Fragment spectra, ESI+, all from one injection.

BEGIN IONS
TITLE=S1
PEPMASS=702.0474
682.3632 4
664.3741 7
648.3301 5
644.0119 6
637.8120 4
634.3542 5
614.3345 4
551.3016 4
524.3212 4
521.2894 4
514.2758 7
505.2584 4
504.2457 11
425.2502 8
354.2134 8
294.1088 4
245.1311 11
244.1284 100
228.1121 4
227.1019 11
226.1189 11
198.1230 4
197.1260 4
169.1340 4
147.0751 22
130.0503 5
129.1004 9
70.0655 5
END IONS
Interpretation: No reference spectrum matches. No formula scored well. Small ions: 130.0503 C5H8NO3+, 70.0655 C4H8N+. Observed at 217 s.

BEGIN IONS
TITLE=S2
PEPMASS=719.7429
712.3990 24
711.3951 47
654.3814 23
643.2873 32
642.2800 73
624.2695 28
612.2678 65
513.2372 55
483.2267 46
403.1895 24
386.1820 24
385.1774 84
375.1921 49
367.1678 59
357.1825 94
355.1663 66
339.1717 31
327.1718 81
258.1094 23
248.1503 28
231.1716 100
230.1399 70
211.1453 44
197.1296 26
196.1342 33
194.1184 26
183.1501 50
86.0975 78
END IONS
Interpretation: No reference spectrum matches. No formula scored well. Small ions: 86.0975 C5H12N+. Often a marker: 86.0975 (leucine or isoleucine immonium); isomers are possible. Observed at 293 s.

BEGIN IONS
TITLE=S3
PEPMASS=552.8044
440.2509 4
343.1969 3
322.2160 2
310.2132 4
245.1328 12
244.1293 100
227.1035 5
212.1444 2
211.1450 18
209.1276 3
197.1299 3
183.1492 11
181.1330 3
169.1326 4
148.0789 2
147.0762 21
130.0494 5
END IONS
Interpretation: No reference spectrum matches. No formula scored well. Small ions: 147.0762 C5H11N2O3+, 130.0494 C5H8NO3+. Observed at 199 s.

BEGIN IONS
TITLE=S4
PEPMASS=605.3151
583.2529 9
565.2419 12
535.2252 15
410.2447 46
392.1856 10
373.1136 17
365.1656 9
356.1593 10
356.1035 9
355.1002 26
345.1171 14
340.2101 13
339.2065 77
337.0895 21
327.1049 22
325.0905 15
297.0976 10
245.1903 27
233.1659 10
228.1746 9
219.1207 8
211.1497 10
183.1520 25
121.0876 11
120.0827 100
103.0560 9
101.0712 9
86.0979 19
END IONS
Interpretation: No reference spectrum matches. No formula scored well. Small ions: 101.0712 C4H9N2O+. Observed at 301 s.

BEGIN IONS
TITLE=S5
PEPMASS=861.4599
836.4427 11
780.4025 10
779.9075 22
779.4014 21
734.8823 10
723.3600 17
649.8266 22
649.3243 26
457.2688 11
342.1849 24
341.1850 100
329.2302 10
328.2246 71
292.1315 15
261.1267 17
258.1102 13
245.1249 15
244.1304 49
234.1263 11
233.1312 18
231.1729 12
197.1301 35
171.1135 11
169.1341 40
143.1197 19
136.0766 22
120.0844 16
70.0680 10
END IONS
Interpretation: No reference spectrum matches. No formula scored well. Small ions: 169.1341 C9H17N2O+, 136.0766 C8H10NO+. Often a marker: 136.0766 (tyrosine immonium); isomers are possible. Observed at 299 s.

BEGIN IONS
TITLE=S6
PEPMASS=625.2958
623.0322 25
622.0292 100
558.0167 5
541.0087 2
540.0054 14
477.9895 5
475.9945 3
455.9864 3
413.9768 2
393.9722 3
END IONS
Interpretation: Ion formula probably C29H42N6NaO8+. This spectrum alone may not be enough to confirm it. Some main peaks are unassigned, so the spectrum may be mixed. Observed at 112 s.

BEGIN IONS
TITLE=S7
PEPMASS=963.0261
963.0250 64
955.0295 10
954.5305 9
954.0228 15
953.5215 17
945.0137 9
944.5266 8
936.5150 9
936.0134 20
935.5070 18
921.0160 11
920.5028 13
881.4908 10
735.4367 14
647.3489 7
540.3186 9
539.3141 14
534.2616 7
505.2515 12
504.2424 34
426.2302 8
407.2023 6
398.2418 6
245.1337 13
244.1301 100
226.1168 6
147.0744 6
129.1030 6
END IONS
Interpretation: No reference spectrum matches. No formula scored well. Losses from the precursor: HCN to 936.0134, C2H2O to 921.0160. Small ions: 129.1030 C6H13N2O+. Observed at 230 s.

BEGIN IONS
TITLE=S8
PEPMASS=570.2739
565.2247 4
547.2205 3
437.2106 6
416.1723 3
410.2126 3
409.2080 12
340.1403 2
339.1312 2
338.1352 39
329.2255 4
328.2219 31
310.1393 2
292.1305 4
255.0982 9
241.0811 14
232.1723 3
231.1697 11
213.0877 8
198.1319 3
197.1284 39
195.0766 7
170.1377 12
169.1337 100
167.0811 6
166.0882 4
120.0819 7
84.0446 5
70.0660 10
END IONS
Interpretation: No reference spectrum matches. No formula scored well. Small ions: 84.0446 C4H6NO+, 70.0660 C4H8N+. Observed at 231 s.

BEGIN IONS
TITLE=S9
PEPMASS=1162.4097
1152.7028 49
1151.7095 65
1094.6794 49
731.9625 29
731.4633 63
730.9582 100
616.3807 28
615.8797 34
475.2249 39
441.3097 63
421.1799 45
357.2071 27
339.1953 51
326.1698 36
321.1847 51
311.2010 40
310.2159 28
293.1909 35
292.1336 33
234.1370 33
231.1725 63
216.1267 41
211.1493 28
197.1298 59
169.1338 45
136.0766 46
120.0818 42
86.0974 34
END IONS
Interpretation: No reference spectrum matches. No formula scored well. Small ions: 136.0766 C8H10NO+, 120.0818 C8H10N+, 86.0974 C5H12N+. Often a marker: 136.0766 (tyrosine immonium), 120.0818 (phenylalanine immonium), 86.0974 (leucine or isoleucine immonium); isomers are possible. Observed at 310 s.

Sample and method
Source given for the study: food metagenome
Mass spectrometer: maXis
Preparation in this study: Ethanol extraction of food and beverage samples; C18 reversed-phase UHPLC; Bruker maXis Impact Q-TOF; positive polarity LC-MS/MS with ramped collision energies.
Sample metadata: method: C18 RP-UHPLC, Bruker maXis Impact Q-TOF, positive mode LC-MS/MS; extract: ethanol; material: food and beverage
Data set: Global Foodomics dataset 3500
Accession: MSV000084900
